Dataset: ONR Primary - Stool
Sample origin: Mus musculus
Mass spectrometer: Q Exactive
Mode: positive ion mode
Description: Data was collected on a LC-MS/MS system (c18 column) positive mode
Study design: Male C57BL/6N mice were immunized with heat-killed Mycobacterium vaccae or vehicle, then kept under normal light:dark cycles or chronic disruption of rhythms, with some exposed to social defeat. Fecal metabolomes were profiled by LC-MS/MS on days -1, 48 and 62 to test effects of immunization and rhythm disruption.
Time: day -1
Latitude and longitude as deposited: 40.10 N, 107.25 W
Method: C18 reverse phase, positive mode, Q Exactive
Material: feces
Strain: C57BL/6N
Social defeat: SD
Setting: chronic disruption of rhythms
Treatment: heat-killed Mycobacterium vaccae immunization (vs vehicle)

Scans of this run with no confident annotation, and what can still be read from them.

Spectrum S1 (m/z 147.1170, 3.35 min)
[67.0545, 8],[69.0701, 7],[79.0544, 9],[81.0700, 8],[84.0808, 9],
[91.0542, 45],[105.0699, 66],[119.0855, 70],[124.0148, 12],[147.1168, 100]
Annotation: Neutral losses: C2H4 to 119.0855, C3H6 to 105.0699, C4H8 to 91.0542, C5H8 to 79.0544. Small ions: 119.0855 C9H11+, 105.0699 C8H9+, 91.0542 C7H7+, 81.0700 C6H9+, 79.0544 C6H7+, 69.0701 C5H9+, 67.0545 C5H7+.

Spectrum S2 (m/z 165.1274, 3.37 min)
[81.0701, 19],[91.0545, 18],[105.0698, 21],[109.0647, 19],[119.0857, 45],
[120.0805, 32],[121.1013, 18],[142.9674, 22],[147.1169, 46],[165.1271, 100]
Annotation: Neutral losses: H2O to 147.1169, C2H6O to 119.0857, C4H8 to 109.0647. Small ions: 147.1169 C11H15+, 121.1013 C9H13+, 120.0805 C8H10N+, 119.0857 C9H11+, 109.0647 C7H9O+, 105.0698 C8H9+, 91.0545 C7H7+, 81.0701 C6H9+.

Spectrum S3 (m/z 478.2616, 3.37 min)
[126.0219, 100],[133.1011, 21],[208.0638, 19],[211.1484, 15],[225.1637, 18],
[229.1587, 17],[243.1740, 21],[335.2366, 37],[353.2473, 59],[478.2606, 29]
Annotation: C26H40NO5S+; most likely C26H43NO7S as [M+H-2H2O]+. No structure assigned. (p = 0.74).
Candidates, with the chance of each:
  CC(CCC(=O)NCCS(=O)(=O)O)C1CCC2C3C=CC4CC(=O)CCC4(C)C3CC(O)C12C as [M+H-H2O]+ (in silico) 0.07
  CC(CCC(=O)NCCS(=O)(=O)O)C1CCC2=C3CCC4CC(=O)CCC4(C)C3C=CC21C as [M+H]+ (in silico) 0.04
  not listed 0.89

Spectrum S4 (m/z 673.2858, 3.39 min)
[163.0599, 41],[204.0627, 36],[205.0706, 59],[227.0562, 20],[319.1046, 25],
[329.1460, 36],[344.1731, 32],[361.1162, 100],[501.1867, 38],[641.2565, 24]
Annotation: Ion formula probably C34H42N4NaO9+. Another ion of the same compound would help confirm this. (p = 0.54)

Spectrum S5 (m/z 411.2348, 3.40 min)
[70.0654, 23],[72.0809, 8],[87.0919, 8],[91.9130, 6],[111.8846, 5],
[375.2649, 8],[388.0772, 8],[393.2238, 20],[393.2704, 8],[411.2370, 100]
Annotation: Neutral losses: H2O to 393.2238. Small ions: 87.0919 C4H11N2+, 72.0809 C4H10N+, 70.0654 C4H8N+.

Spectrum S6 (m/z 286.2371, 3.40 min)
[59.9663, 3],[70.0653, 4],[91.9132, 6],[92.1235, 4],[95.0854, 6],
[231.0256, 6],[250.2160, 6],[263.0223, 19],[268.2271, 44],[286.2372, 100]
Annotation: Ion formula probably C16H32NO3+. (p = 0.84).
Candidates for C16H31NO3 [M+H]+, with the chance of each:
  CC(C)CCC(O)C=C(CCCO)C(=O)NCC(C)C 0.09
  CC(C)NCC(O)CC1(O)CC2CC(OC2(C)C)C1C 0.06
  5-(3-hydroxy-1-methyl-6-pentylpiperidin-2-yl)pentanoic acid, CCCCCC1CCC(O)C(CCCCC(=O)O)N1C 0.04
  not listed 0.81

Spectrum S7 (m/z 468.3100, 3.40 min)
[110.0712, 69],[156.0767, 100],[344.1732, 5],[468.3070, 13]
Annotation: Small ions: 156.0767 C6H10N3O2+, 110.0712 C5H8N3+.

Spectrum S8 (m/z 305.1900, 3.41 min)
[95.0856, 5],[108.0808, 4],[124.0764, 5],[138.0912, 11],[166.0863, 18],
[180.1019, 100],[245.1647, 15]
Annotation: Unknown.

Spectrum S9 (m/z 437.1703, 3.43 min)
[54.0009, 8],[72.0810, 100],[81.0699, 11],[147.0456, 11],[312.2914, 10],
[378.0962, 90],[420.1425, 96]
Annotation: Ion formula probably C24H25N2O6+. (p = 0.82)

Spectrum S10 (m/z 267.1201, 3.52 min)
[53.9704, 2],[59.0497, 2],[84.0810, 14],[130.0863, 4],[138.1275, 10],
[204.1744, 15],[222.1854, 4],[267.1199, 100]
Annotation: Small ions: 130.0863 C6H12NO2+, 84.0810 C5H10N+, 59.0497 C3H7O+.

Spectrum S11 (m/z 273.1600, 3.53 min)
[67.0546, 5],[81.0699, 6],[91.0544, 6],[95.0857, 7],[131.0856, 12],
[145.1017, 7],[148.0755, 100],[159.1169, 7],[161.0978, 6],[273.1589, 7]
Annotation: Ion formula probably C16H21N2O2+. This scan alone may not settle the call. (p = 0.79)

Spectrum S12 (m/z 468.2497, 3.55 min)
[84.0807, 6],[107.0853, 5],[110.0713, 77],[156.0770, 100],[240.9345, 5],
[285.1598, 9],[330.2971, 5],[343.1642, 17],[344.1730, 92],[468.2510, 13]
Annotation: Formula candidates: C26H34N3O5+, score 0.19. Small ions: 110.0713 C5H8N3+, 107.0853 C8H11+, 84.0807 C5H10N+.

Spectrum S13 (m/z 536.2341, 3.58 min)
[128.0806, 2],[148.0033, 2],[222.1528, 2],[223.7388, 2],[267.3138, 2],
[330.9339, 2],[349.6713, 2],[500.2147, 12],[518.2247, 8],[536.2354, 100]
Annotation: Ion formula probably C24H34N5O9+. (p = 0.55).
Candidates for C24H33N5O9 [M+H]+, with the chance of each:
  Cc1cc2nc3c(=O)[nH]c(=O)nc-3n(CCCCCCC(=O)O)c2cc1NCC(O)C(O)C(O)C(O)CO 0.22
  Cc1cc2nc3c(=O)n(CCCCCCC(=O)O)c(=O)[nH]c3nc2cc1NCC(O)C(O)C(O)C(O)CO 0.05
  not listed 0.73

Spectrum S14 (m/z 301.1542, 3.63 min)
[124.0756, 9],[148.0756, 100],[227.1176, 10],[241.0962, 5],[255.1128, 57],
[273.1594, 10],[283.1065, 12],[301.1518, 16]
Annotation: The ion is C17H21N2O3+. This scan alone may not settle the call. (p = 0.96)

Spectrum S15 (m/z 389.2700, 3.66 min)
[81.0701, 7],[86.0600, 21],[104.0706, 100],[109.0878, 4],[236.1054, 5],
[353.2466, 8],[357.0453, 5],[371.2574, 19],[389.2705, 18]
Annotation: Ion formula probably C24H37O4+. This scan alone may not settle the call. Some main peaks are unassigned, so the spectrum may be mixed.

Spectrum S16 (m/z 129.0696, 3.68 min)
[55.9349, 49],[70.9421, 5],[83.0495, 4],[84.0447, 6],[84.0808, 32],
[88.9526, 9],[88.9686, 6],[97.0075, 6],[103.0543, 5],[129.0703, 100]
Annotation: Small ions: 103.0543 C8H7+.

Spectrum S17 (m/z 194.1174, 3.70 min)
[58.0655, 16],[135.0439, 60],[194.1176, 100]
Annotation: [M]+ of C11H16NO2; best candidate, uncertain: (4-carboxyphenyl)methyl-trimethylazanium, C[N+](C)(C)Cc1ccc(C(=O)O)cc1. (p = 0.58).
Candidates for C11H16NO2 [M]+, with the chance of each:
  (4-carboxyphenyl)methyl-trimethylazanium, C[N+](C)(C)Cc1ccc(C(=O)O)cc1 0.58
  (3-carboxyphenyl)methyl-trimethylazanium, C[N+](C)(C)Cc1cccc(C(=O)O)c1 0.06
  not listed 0.36

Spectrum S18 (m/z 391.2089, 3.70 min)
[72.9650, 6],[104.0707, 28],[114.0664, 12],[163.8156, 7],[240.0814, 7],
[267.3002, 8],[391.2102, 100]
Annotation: Ion formula probably C20H32NaO6+. This scan alone may not settle the call.

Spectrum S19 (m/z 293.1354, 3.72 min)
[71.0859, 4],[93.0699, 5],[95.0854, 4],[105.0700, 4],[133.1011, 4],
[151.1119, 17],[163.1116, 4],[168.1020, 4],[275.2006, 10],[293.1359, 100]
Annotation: Ion formula probably C14H22NaO5+. This scan alone may not settle the call. (p = 0.72)

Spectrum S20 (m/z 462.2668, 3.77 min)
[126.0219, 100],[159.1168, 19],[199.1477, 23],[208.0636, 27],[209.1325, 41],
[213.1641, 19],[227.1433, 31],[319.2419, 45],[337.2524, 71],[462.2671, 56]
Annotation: Ion formula probably C26H40NO4S+. (p = 0.64)

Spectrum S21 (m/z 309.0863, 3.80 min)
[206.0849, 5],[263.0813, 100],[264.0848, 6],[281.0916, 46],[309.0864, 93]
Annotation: Likely Flazin, O=C(O)c1cc2c([nH]c3ccccc32)c(-c2ccc(CO)o2)n1 (C17H12N2O4, [M+H]+). (p = 0.75).
Candidates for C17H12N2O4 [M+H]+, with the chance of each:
  Flazin, O=C(O)c1cc2c([nH]c3ccccc32)c(-c2ccc(CO)o2)n1 0.75
  not listed 0.25

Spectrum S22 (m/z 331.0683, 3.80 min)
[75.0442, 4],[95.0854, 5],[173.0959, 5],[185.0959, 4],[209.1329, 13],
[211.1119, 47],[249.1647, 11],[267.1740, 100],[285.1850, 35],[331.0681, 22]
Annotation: The ion is C17H12N2NaO4+. Another ion of the same compound would help confirm this. Some main peaks are unassigned, so the spectrum may be mixed.

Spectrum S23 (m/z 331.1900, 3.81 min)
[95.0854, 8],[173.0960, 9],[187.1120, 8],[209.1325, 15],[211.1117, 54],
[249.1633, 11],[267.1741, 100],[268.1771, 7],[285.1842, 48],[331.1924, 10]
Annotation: [M+H]+ of C20H26O4; a weak lead is 15-Hydroxy-7-oxodehydroabietic acid, CC(C)(O)c1ccc2c(c1)C(=O)CC1C(C)(C(=O)O)CCCC21C or something close to it. (p = 0.67).
Candidates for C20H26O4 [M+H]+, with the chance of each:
  15-Hydroxy-7-oxodehydroabietic acid, CC(C)(O)c1ccc2c(c1)C(=O)CC1C(C)(C(=O)O)CCCC21C 0.24
  C=C(CO)c1ccc2c(c1)C(O)CC1C(C)(C(=O)O)CCCC21C 0.12
  not listed 0.64

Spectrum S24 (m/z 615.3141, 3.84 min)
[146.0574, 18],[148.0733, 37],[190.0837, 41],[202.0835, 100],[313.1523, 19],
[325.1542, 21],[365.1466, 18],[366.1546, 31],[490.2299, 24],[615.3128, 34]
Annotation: [M+Na]+ of C33H44N4O6; best candidate, uncertain: Urobilinogen, CCC1=C(C)C(Cc2[nH]c(Cc3[nH]c(CC4NC(=O)C(C)=C4CC)c(C)c3CCC(=O)O)c(CCC(=O)O)c2C)NC1=O. (p = 0.63).
Candidates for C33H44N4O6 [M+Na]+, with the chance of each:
  Urobilinogen, CCC1=C(C)C(Cc2[nH]c(Cc3[nH]c(CC4NC(=O)C(C)=C4CC)c(C)c3CCC(=O)O)c(CCC(=O)O)c2C)NC1=O 0.63
  CCC1=C(C)C(Cc2[nH]c(Cc3[nH]c(CC4NC(=O)C(CC)=C4C)c(C)c3CCC(=O)O)c(CCC(=O)O)c2C)NC1=O 0.04
  not listed 0.33

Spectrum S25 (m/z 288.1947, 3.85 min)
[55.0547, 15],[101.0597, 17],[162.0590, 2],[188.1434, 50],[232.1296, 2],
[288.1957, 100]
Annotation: Formula candidates: C18H26NO2+, score 0.56. If right, neutral C18H25NO2, [M+H]+. Small ions: 101.0597 C5H9O2+, 55.0547 C4H7+.

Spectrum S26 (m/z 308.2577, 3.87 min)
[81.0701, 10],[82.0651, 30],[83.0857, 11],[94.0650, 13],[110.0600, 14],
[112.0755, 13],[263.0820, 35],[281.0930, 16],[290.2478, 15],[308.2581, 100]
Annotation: The ion is C19H34NO2+. This scan alone may not settle the call. (p = 0.91).
Candidates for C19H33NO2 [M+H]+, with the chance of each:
  CCC=C(C)C(O)CC(C)C=C1CN2CCCC2C(C)(O)C1 0.13
  3-methyl-4-tridecyl-1H-pyrrole-2-carboxylic acid, CCCCCCCCCCCCCc1c[nH]c(C(=O)O)c1C 0.07
  COC(C(C)C(C)C(O)C1=CCC(C)C=C1)C1CCCN1C 0.06
  not listed 0.74

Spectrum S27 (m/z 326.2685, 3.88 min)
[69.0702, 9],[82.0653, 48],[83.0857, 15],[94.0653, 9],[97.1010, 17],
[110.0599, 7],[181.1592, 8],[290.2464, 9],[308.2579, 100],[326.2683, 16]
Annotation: Tentatively the lipid SPB 19:3;O3 (C19H35NO3, [M+H]+). (p = 0.73)

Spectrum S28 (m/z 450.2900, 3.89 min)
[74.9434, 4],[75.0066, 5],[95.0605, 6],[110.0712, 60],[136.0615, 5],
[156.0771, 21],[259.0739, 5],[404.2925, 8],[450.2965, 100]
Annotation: Small ions: 110.0712 C5H8N3+, 95.0605 C5H7N2+.

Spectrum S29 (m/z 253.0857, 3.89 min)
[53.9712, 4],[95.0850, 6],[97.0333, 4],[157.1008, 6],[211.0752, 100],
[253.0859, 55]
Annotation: Ion formula probably C16H13O3+. (p = 0.84).
Candidates, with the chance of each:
  (9-oxo-10H-anthracen-2-yl) acetate, CC(=O)Oc1ccc2c(c1)C(=O)c1ccccc1C2 as [M+H]+ 0.11
  (4-acetyloxy-3-phenylphenyl) acetate, CC(=O)Oc1ccc(OC(C)=O)c(-c2ccccc2)c1 as [M+H-H2O]+ 0.04
  1-(7-acetyldibenzofuran-3-yl)ethanone, CC(=O)c1ccc2c(c1)oc1cc(C(C)=O)ccc12 as [M+H]+ 0.03
  not listed 0.82

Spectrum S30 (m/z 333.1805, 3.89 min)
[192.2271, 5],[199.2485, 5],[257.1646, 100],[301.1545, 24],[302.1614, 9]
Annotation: Ion formula probably C18H25N2O4+. (p = 0.77)
